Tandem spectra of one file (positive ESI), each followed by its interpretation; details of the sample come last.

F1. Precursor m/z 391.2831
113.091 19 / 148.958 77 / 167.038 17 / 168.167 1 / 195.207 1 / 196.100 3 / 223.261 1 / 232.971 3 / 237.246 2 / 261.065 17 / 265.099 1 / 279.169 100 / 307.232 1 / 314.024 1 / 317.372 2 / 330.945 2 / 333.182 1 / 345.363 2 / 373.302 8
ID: Best ion formula, uncertain: C24H39O4+. This scan alone may not settle the call. Some main peaks are unassigned, so the spectrum may be mixed. RT = 41.7 min

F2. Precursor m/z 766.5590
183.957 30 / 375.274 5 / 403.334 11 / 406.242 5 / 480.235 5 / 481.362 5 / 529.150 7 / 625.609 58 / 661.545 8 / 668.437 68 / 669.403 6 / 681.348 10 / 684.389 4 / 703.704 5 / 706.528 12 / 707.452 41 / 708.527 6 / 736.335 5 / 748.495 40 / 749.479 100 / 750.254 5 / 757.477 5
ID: Fragments: 481.362 C25H54O6P+, 375.274 C20H39O6+. Best ion formula, uncertain: C40H81NO10P+. Some main peaks are unassigned, so the spectrum may be mixed. RT = 41.8 min

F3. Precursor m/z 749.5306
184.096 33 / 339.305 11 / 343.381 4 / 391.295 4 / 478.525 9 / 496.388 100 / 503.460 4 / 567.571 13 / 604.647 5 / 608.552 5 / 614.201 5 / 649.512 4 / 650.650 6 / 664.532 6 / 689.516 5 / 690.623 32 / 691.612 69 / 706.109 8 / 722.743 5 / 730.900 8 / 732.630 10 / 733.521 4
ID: Best ion formula, uncertain: C40H78O10P+. This scan alone may not settle the call. RT = 41.9 min

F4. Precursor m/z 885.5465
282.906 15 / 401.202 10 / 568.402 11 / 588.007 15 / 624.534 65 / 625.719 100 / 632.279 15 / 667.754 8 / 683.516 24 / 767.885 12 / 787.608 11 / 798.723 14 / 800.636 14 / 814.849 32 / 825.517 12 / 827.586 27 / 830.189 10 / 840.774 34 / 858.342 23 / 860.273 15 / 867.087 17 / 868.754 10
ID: Best ion formula, uncertain: C47H82O13P+. This ion alone may not settle the call. RT = 42.0 min

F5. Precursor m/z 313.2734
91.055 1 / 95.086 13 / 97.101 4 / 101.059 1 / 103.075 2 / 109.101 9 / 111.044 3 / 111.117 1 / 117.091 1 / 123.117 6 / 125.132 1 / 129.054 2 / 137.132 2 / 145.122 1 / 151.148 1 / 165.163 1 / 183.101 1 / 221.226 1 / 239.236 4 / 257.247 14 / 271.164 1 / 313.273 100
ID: Fragments: 257.247 C16H33O2+, 95.086 C7H11+. Likely the lipid MG 16:0 (C19H38O4, [M+H-H2O]+). RT = 42.0 min

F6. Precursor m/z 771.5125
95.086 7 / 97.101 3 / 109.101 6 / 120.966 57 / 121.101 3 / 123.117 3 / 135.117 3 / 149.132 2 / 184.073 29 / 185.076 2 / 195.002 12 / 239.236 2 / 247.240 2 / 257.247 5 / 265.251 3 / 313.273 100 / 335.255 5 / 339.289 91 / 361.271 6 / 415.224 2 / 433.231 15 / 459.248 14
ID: Assigned ions: 339.289 C21H39O3+, 313.273 C19H37O3+. Best ion formula, uncertain: C40H77NaO10P+. RT = 42.1 min

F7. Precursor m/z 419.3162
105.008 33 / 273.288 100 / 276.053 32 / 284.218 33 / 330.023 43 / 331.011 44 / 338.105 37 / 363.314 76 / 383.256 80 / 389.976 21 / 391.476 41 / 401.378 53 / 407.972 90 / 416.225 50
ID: Best ion formula, uncertain: C26H43O4+. This scan alone may not settle the call. RT = 42.1 min

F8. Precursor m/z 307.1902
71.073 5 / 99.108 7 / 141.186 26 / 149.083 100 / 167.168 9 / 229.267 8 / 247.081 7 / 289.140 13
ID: Best ion formula, uncertain: C18H27O4+. This scan alone may not settle the call. Some main peaks are unassigned, so the spectrum may be mixed. RT = 42.2 min

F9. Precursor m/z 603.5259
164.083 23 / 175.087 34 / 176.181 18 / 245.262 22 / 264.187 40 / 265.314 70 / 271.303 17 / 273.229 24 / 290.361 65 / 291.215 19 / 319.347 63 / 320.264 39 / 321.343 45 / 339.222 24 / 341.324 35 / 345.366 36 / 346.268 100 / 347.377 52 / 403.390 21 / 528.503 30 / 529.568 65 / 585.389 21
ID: Best ion formula, uncertain: C39H69O4+. The selected precursor is its M+2 isotope peak. RT = 42.3 min

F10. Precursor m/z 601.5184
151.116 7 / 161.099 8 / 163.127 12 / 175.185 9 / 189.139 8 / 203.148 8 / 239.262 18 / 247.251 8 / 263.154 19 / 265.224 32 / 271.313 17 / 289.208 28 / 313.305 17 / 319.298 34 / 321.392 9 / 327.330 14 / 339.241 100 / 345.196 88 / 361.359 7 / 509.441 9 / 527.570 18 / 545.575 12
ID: The ion is C39H69O4+. This scan alone may not settle the call. RT = 42.3 min

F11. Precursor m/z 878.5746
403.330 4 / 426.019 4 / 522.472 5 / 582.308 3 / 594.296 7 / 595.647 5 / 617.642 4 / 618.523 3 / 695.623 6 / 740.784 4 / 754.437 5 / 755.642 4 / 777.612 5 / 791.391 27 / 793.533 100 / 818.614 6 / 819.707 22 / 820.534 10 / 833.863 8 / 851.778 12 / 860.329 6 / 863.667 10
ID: Best ion formula, uncertain: C45H85NO13P+. This ion alone may not settle the call. RT = 42.5 min

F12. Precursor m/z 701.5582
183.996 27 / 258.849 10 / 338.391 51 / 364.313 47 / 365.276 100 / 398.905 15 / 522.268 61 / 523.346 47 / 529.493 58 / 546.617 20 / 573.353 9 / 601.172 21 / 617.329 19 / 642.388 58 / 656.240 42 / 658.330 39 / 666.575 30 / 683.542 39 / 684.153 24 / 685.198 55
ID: Best ion formula, uncertain: C39H78N2O6P+. This scan alone may not settle the call. RT = 42.5 min

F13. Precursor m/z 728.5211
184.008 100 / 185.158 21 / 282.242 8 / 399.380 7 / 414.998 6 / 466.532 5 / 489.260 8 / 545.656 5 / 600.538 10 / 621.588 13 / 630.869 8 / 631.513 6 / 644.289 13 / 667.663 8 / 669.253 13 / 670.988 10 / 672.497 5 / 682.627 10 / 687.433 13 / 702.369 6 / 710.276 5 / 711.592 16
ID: Assigned ions: 672.497 C37H71NO7P+, 600.538 C39H70NO3+, 489.260 C24H42O8P+, 466.532 C32H68N+, 282.242 C17H32NO2+. Best ion formula, uncertain: C40H75NO8P+. RT = 42.6 min

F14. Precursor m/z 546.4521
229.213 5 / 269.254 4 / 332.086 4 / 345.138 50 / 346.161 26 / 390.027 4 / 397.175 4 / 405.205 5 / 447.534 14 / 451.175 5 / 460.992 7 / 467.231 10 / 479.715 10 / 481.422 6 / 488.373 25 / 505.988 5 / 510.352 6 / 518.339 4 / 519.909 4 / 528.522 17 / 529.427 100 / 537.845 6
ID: Losses from the precursor: NH3 to 529.427. Assigned ions: 529.427 C34H57O4+, 488.373 C30H50NO4+, 481.422 C30H57O4+. Best ion formula, uncertain: C34H60NO4+. RT = 42.7 min

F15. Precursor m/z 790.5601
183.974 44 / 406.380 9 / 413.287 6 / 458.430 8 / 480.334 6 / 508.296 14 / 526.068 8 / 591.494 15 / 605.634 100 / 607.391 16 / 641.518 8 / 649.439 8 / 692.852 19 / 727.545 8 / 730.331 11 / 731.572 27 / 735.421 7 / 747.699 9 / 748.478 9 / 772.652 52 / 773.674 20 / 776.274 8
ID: Best ion formula, uncertain: C42H81NO10P+. This scan alone may not settle the call. Some main peaks are unassigned, so the spectrum may be mixed. RT = 42.7 min

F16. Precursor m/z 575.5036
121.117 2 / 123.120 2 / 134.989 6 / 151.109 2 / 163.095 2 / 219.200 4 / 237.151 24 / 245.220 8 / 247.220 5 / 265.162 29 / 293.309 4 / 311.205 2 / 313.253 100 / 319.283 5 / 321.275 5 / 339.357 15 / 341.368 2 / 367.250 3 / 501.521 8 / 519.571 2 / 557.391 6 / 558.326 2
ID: C37H67O4+; most likely C37H68O5 as [M+H-H2O]+. No structure assigned. Class: Glycerolipids. This scan alone may not settle the call. RT = 42.7 min

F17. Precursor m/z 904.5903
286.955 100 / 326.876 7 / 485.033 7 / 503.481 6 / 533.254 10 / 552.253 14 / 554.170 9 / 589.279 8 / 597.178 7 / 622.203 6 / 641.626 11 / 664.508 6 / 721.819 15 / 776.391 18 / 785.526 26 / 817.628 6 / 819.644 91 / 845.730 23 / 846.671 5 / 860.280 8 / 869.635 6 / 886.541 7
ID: Fragment formulas: 664.508 C39H71NO5P+, 641.626 C44H81O2+, 589.279 C28H46O11P+, 552.253 C24H43NO11P+, 503.481 C34H63O2+. Best ion formula, uncertain: C47H87NO13P+. Some main peaks are unassigned, so the spectrum may be mixed. RT = 42.7 min

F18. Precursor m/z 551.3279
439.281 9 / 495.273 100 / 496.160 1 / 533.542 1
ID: The ion is C34H48O4P+. This scan alone may not settle the call. Some main peaks are unassigned, so the spectrum may be mixed. RT = 42.9 min

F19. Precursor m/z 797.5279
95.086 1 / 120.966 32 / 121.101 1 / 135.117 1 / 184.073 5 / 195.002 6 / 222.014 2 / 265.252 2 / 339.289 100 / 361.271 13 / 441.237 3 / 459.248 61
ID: Fragment formulas: 361.271 C21H38NaO3+, 339.289 C21H39O3+, 195.002 C3H9NaO6P+. Best ion formula, uncertain: C42H79NaO10P+. RT = 42.9 min

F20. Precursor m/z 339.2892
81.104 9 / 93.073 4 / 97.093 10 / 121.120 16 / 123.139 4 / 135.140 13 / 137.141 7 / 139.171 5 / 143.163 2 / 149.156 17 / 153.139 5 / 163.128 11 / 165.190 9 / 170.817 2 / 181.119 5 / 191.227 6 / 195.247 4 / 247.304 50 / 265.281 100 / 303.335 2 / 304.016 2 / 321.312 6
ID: The ion is C21H39O3+. This scan alone may not settle the call. RT = 43.0 min

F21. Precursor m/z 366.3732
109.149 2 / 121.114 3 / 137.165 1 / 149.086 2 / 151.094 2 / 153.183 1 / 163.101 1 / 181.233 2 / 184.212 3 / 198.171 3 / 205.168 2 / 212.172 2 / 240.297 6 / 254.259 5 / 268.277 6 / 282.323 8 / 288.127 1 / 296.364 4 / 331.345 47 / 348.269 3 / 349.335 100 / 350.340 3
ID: Best ion formula, uncertain: C24H48NO+. RT = 43.1 min

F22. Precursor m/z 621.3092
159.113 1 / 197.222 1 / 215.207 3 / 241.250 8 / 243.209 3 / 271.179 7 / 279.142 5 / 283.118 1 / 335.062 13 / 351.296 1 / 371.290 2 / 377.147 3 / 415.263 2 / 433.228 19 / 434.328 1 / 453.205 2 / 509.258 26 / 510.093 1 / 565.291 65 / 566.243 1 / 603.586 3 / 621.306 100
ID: The ion is C33H51O7P2+. This scan alone may not settle the call. RT = 43.1 min

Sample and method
Organism or sample type: Homo sapiens
Mass spectrometer: LTQ Orbitrap Velos
Preparation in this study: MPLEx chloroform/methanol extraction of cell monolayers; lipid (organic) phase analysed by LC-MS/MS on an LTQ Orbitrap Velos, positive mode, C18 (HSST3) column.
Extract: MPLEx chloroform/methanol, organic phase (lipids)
Strain: Calu-3
Material: cultured lung cells, lipid extract
Treatment: pandemic H1N1 influenza virus (Cal04)
Method: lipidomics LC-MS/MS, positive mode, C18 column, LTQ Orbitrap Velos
Time: 36 h
Title: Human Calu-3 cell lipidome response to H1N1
Keywords: omics, lipidomics, H7N9
